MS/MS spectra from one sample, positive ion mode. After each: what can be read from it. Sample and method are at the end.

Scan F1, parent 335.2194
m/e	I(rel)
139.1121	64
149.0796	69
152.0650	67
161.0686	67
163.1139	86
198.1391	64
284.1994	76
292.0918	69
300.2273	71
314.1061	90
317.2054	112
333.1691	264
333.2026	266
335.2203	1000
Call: Best ion formula, uncertain: C18H32NaO4+. Eluted at 269 s.

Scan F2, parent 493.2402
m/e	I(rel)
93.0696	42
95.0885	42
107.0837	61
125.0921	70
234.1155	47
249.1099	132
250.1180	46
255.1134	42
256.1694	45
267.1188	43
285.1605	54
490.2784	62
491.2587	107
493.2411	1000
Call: Low-mass fragments fit 93.0696 C7H9+. Eluted at 270 s.

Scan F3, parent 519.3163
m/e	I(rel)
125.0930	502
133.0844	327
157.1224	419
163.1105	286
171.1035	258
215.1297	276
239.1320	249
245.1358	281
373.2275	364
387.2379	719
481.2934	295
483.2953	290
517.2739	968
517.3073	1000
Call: Mass differences fit 2 H2O to 483.2953. Low-mass fragments fit 157.1224 C9H17O2+. Eluted at 270 s.

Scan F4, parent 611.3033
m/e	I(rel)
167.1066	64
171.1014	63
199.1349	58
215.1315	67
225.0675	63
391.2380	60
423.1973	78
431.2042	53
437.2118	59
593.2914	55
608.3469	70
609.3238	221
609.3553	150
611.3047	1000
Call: Mass differences fit H2O to 593.2914. Low-mass fragments fit 171.1014 C9H15O3+. Eluted at 271 s.

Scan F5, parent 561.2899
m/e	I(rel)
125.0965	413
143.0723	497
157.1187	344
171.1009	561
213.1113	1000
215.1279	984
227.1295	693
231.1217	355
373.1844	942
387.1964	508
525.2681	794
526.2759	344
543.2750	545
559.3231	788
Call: Mass differences fit 2 H2O to 525.2681. Low-mass fragments fit 125.0965 C8H13O+. Eluted at 273 s.

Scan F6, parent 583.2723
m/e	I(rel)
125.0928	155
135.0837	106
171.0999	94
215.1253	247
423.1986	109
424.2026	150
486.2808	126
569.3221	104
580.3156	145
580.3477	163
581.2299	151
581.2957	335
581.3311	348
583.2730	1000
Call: Best ion formula, uncertain: C27H44NaO12+. Eluted at 273 s.

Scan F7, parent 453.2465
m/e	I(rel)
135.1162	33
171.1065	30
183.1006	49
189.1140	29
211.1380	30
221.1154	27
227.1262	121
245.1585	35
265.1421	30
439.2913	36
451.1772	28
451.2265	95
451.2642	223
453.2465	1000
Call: Possibly a dimer of the ion at 227.1262. Low-mass fragments fit 135.1162 C10H15+. Eluted at 274 s.

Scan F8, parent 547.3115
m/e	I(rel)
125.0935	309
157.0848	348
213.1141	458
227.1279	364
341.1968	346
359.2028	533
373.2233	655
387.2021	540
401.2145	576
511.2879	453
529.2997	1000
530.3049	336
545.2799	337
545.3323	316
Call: Mass differences fit H2O to 529.2997, 2 H2O to 511.2879. Eluted at 276 s.

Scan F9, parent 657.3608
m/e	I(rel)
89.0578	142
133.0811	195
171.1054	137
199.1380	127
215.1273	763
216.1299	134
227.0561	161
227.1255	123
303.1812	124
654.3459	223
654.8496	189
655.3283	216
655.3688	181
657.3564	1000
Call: Best ion formula, uncertain: C35H54NaO10+. A better scan would help confirm this. Eluted at 276 s.

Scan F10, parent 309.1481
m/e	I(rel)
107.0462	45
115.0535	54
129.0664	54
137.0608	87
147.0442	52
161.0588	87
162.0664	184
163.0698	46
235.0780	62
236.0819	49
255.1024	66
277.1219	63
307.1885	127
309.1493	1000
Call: Composition C20H21O3+; not identified further. A better scan would help confirm this. Eluted at 277 s.

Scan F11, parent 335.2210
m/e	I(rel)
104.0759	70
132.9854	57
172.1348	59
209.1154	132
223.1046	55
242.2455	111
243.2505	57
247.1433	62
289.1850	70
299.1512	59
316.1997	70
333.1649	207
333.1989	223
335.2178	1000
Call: No confident match or formula. Eluted at 280 s.

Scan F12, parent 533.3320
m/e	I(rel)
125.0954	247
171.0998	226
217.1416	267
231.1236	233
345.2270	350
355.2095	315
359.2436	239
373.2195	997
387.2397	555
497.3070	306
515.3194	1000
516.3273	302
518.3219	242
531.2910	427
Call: Best ion formula, uncertain: C27H49O10+. This spectrum alone may not be enough to confirm it. Eluted at 281 s.

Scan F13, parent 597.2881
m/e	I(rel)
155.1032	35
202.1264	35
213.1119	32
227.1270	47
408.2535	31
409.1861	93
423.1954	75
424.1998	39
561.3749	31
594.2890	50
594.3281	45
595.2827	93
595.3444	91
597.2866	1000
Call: Best ion formula, uncertain: C28H46NaO12+. A better scan would help confirm this. Eluted at 282 s.

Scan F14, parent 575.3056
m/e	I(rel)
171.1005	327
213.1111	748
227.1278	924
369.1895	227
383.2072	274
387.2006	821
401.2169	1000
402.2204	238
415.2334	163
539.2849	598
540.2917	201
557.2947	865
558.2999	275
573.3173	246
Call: Best ion formula, uncertain: C28H47O12+. Eluted at 282 s.
Fragment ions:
  m/z 557.2947 C28H45O11+ (H2O lost)
  m/z 540.2917 C28H44O10+•
  m/z 539.2849 C28H43O10+ (2 H2O lost)
  m/z 415.2334 C21H35O8+
  m/z 401.2169 C20H33O8+
  m/z 387.2006 C19H31O8+
  m/z 383.2072 C20H31O7+
  m/z 369.1895 C19H29O7+
  m/z 227.1278 C12H19O4+
  m/z 213.1111 C11H17O4+
  m/z 171.1005 C9H15O3+

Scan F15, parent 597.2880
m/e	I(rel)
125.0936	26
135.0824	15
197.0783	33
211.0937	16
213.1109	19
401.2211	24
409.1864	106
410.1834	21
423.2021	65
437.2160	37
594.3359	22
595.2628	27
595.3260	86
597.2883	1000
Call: Best ion formula, uncertain: C28H46NaO12+. A better scan would help confirm this. Estimated probability 0.81. Eluted at 282 s.
Ranked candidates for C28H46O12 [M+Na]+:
  COCC1OC(OCCc2ccc(OC)c(OC)c2)C(OC)C(OC2OC(C)C(OC)C(OC)C2OC)C1OC: 0.10
  other: 0.90
Fragment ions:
  m/z 597.2883 C28H46NaO12+ (precursor)
  m/z 437.2160 C23H33O8+
  m/z 423.2021 C22H31O8+
  m/z 409.1864 C21H29O8+
  m/z 213.1109 C11H17O4+
  m/z 211.0937 C9H16NaO4+
  m/z 197.0783 C8H14NaO4+
  m/z 125.0936 C6H14NaO+

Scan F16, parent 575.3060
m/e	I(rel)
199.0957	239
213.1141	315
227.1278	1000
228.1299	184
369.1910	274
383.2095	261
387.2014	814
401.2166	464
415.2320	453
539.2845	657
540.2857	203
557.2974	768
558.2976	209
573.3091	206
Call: Best ion formula, uncertain: C28H47O12+. Eluted at 283 s.
Fragment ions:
  m/z 539.2845 C28H43O10+ (2 H2O lost)
  m/z 415.2320 C21H35O8+
  m/z 401.2166 C20H33O8+
  m/z 387.2014 C19H31O8+
  m/z 369.1910 C19H29O7+
  m/z 227.1278 C12H19O4+
  m/z 199.0957 C10H15O4+

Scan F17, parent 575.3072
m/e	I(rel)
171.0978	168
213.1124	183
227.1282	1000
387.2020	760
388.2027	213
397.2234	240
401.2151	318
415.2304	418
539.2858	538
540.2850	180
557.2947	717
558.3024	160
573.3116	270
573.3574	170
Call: Best ion formula, uncertain: C28H47O12+. Eluted at 284 s.
Fragment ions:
  m/z 558.3024 C28H46O11+•
  m/z 557.2947 C28H45O11+ (H2O lost)
  m/z 539.2858 C28H43O10+ (2 H2O lost)
  m/z 415.2304 C21H35O8+
  m/z 401.2151 C20H33O8+
  m/z 387.2020 C19H31O8+
  m/z 227.1282 C12H19O4+
  m/z 213.1124 C11H17O4+

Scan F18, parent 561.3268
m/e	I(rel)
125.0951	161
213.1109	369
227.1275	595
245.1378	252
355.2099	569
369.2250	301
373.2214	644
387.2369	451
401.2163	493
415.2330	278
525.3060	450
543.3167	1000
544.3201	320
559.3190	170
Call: Best ion formula, uncertain: C28H49O11+. Eluted at 287 s.
Fragment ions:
  m/z 543.3167 C28H47O10+ (H2O lost)
  m/z 525.3060 C28H45O9+ (2 H2O lost)
  m/z 415.2330 C21H35O8+
  m/z 401.2163 C20H33O8+
  m/z 387.2369 C20H35O7+
  m/z 373.2214 C19H33O7+
  m/z 369.2250 C20H33O6+
  m/z 355.2099 C19H31O6+
  m/z 245.1378 C12H21O5+
  m/z 227.1275 C12H19O4+
  m/z 213.1109 C11H17O4+
  m/z 125.0951 C8H13O+

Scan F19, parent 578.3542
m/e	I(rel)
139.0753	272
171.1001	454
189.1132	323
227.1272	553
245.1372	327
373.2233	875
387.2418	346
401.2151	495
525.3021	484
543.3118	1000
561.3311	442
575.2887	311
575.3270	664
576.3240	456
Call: Best ion formula, uncertain: C28H52NO11+. This ion alone may not settle the call. Eluted at 287 s.

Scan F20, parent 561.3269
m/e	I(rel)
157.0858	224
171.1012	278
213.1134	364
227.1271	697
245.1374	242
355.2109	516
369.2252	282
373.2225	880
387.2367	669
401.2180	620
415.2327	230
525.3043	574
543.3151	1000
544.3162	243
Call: Best ion formula, uncertain: C28H49O11+. Eluted at 287 s.
Fragment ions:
  m/z 543.3151 C28H47O10+ (H2O lost)
  m/z 525.3043 C28H45O9+ (2 H2O lost)
  m/z 415.2327 C21H35O8+
  m/z 401.2180 C20H33O8+
  m/z 387.2367 C20H35O7+
  m/z 373.2225 C19H33O7+
  m/z 369.2252 C20H33O6+
  m/z 355.2109 C19H31O6+
  m/z 245.1374 C12H21O5+
  m/z 227.1271 C12H19O4+
  m/z 171.1012 C9H15O3+
  m/z 157.0858 C8H13O3+

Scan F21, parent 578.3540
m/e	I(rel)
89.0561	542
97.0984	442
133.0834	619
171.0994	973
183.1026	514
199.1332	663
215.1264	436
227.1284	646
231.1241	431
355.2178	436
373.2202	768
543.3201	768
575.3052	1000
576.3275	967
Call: Composition C28H52NO11+; not identified further. A better scan would help confirm this. Eluted at 289 s.

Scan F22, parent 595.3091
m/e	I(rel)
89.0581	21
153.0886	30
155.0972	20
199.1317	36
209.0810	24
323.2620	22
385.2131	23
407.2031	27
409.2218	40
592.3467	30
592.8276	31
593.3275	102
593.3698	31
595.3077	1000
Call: Best ion formula, uncertain: C29H48NaO11+. This ion alone may not settle the call. Eluted at 290 s.

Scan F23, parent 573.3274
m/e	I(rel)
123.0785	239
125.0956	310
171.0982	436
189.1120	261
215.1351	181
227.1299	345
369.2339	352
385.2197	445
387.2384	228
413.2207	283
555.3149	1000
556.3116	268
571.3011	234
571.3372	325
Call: Best ion formula, uncertain: C29H49O11+. This ion alone may not settle the call. Eluted at 290 s.

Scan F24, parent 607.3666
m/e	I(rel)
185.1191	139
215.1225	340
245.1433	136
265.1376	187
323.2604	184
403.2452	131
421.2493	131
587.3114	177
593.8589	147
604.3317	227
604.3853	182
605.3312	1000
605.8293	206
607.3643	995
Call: Best ion formula, uncertain: C28H56NaO12+. This ion alone may not settle the call. Some main peaks are unassigned, so the spectrum may be mixed. Eluted at 290 s.

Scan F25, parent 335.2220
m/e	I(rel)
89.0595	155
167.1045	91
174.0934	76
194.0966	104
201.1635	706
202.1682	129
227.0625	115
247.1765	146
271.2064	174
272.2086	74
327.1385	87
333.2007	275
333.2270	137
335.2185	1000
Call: Mass differences fit CH2O2 + H2O to 271.2064. Low-mass fragments fit 89.0595 C4H9O2+. Commonly read as 89.0595 (polyethylene glycol unit), though other structures fit. Eluted at 291 s.

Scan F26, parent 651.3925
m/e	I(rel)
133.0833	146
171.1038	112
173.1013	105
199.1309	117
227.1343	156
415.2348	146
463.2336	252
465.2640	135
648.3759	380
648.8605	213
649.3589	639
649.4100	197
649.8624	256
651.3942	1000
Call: Best ion formula, uncertain: C36H59O8S+. A better scan would help confirm this. Eluted at 291 s.

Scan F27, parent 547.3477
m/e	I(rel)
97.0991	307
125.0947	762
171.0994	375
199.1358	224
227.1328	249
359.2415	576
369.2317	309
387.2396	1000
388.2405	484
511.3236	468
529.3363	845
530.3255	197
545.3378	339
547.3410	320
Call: Composition C28H51O10+; not identified further. A better scan would help confirm this. Eluted at 292 s.

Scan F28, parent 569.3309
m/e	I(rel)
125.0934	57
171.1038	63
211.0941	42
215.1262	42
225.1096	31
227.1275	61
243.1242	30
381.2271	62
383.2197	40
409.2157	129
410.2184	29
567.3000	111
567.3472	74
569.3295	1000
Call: Best ion formula, uncertain: C30H49O10+. A better scan would help confirm this. Eluted at 292 s.

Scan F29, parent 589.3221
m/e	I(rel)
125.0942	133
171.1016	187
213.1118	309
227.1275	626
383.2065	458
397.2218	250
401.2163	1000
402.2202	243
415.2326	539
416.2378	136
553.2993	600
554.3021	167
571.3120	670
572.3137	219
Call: Best ion formula, uncertain: C29H49O12+. Eluted at 293 s.
Fragment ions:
  m/z 571.3120 C29H47O11+ (H2O lost)
  m/z 553.2993 C29H45O10+ (2 H2O lost)
  m/z 415.2326 C21H35O8+
  m/z 401.2163 C20H33O8+
  m/z 397.2218 C21H33O7+
  m/z 383.2065 C20H31O7+
  m/z 227.1275 C12H19O4+
  m/z 213.1118 C11H17O4+
  m/z 171.1016 C9H15O3+
